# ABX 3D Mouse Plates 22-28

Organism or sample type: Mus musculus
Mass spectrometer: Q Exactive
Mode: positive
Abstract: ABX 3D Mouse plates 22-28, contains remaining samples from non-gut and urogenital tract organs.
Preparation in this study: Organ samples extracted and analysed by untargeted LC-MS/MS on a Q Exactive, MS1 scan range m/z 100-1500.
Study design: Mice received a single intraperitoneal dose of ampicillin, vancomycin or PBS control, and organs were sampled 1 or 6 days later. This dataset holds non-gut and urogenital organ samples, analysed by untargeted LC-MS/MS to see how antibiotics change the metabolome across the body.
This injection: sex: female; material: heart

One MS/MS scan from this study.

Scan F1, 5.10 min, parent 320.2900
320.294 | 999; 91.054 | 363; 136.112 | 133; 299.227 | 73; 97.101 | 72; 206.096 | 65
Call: Fragments with one fitting formula: 97.101 C7H13+, 91.054 C7H7+.
